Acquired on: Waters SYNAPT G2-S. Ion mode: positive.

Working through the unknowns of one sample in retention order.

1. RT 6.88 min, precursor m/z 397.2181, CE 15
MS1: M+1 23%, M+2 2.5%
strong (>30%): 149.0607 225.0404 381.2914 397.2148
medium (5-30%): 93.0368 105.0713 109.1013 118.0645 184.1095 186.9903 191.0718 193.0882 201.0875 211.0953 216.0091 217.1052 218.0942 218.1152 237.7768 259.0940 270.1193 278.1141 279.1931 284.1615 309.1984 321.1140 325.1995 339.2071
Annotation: Fragments with one fitting formula: 109.1013 C8H13+.

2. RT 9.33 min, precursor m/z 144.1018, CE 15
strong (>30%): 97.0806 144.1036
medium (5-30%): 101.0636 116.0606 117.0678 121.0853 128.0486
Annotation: Best ion formula, uncertain: C7H14NO2+. This scan alone may not settle the call. The spectrum may be mixed.

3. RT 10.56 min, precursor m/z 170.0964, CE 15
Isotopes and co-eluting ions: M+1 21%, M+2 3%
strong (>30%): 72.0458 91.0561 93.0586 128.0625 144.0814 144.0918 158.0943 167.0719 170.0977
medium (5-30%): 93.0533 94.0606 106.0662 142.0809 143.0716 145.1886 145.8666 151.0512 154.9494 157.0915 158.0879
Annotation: Best ion formula, uncertain: C12H12N+.

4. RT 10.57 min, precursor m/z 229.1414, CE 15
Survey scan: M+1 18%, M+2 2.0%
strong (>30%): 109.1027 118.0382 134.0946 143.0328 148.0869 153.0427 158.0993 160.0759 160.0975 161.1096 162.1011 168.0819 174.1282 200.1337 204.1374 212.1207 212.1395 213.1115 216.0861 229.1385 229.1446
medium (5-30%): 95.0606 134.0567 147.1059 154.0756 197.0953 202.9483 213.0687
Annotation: Fragments with one fitting formula: 95.0606 C5H7N2+.

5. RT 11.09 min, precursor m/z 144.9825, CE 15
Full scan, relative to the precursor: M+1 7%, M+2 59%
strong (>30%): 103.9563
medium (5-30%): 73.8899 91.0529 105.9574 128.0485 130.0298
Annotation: Best ion formula, uncertain: C5H2N2NaS+. This scan alone may not settle the call. Much of the strong signal is not assigned to this ion.

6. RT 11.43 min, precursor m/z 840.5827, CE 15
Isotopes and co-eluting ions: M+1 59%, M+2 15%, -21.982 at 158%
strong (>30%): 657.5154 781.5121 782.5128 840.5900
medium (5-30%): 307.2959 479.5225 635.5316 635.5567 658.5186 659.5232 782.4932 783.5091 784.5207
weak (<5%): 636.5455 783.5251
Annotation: Best ion formula, uncertain: C48H84NNaO7P+. Another ion of the same compound would help confirm this. Confidence 0.75.
Peak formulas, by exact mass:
  307.2959: C19H40NaO+
  479.5225: C33H67O+
  781.5121: C45H75NaO7P+ (C3H9N lost)
  783.5251: C45H77NaO7P+ (C3H7N lost)
  784.5207: C44H76NNaO7P+ (C4H8 lost)
  840.5900: C48H84NNaO7P+ precursor

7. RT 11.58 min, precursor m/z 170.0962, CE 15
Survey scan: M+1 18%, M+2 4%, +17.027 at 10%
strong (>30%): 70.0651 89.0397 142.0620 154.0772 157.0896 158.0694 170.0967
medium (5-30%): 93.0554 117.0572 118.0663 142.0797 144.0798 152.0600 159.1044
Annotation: Ion formula C12H12N+; adduct and structure open. This scan alone may not settle the call. Confidence 0.93.
Peak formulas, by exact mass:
  70.0651: C4H8N+
  89.0397: C7H5+ (C5H7N lost)
  118.0663: C8H8N+ (C4H4 lost)
  144.0798: C10H10N+ (C2H2 lost)
  170.0967: C12H12N+ precursor

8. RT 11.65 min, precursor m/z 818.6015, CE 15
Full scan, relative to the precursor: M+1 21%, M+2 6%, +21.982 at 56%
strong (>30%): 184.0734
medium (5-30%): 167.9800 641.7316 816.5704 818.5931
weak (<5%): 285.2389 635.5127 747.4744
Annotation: Ion C48H85NO7P+, likely [M+H]+ of C48H84NO7P; structure open. Confidence 0.74.
Peak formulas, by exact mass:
  184.0734: C5H15NO4P+

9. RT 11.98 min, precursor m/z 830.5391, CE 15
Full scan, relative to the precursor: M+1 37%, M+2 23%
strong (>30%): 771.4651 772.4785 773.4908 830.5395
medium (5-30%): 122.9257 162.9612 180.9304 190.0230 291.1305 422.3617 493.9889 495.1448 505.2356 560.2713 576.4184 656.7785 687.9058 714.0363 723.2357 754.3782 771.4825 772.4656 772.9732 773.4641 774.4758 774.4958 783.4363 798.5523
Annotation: Neutral losses: C4H8 to 774.4758, C3H9N to 771.4651.

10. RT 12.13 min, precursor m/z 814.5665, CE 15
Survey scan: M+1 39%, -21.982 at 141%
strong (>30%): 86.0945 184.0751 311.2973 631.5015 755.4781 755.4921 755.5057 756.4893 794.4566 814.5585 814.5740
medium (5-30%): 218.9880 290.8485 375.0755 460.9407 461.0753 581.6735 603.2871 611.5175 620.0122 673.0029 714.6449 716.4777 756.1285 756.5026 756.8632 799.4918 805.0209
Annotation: Neutral losses: C3H9N to 755.4921.

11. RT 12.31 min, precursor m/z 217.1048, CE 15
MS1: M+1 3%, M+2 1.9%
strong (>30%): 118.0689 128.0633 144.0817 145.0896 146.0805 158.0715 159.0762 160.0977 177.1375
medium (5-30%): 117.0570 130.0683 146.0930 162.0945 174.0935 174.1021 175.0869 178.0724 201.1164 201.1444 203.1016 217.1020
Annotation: Fragments with one fitting formula: 146.0805 C6H12NO3+.

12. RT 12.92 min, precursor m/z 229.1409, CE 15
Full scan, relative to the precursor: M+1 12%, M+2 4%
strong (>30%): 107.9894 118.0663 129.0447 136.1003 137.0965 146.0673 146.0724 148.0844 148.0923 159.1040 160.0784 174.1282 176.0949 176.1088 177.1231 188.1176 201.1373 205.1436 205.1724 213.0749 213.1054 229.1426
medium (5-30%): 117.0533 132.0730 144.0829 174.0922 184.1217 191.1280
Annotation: Fragments with one fitting formula: 117.0533 C5H9O3+.

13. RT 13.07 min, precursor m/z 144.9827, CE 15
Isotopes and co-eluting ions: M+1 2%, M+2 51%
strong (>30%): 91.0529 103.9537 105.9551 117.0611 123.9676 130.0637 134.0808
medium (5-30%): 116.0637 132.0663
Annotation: Likely inorganic or metal-containing ion. This scan alone may not settle the call. Confidence 0.74.

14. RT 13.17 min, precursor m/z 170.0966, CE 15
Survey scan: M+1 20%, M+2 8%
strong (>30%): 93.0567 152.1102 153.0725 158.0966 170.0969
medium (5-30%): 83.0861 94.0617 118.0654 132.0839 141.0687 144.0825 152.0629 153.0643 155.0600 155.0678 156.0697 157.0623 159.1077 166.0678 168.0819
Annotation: Best ion formula, uncertain: C12H12N+.

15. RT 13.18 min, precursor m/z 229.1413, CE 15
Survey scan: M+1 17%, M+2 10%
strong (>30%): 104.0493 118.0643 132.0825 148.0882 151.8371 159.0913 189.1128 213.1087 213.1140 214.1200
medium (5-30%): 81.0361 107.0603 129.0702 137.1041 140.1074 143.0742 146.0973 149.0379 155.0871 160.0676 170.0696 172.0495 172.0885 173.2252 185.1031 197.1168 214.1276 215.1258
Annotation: Fragments with one fitting formula: 146.0973 C10H12N+.

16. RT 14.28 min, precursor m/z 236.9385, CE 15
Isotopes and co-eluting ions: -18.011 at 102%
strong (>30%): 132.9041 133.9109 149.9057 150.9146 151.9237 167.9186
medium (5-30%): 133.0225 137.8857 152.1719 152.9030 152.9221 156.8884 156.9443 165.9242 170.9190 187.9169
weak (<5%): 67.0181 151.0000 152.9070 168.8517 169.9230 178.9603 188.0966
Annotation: Likely inorganic or metal-containing ion. Confidence 0.80.

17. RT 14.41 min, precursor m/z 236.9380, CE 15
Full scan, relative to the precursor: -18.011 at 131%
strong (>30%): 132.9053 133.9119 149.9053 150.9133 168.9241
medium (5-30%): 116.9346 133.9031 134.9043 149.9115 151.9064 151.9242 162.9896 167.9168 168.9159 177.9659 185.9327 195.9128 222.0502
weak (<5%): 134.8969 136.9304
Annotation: Likely inorganic or metal-containing ion. Confidence 0.80.

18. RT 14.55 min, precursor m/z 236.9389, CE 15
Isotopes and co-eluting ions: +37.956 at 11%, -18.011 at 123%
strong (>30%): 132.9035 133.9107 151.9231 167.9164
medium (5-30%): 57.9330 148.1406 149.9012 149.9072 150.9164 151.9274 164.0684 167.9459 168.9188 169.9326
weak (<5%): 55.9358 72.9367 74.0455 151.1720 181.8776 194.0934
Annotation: Likely inorganic or metal-containing ion. Confidence 0.80.

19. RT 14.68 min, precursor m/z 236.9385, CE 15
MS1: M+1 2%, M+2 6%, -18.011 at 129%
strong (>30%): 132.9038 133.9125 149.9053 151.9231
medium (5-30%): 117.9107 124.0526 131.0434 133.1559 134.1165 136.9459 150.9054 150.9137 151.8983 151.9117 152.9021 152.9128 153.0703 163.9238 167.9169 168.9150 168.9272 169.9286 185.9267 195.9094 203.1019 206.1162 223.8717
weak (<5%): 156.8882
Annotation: Likely inorganic or metal-containing ion. Confidence 0.80.

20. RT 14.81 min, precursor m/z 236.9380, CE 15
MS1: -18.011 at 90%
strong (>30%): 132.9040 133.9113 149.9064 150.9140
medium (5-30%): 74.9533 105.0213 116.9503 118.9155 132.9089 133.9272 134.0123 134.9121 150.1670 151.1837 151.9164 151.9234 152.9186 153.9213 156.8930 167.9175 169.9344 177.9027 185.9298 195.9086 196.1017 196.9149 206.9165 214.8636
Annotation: Likely inorganic or metal-containing ion. This scan alone may not settle the call. Confidence 0.78.

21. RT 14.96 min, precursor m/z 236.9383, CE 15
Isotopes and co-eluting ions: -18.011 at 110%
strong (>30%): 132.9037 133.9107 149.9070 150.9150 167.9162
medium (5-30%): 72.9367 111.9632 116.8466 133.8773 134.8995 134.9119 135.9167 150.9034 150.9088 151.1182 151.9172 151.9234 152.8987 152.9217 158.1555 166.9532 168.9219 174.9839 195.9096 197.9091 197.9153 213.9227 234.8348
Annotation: Likely inorganic or metal-containing ion. This scan alone may not settle the call. Confidence 0.78.
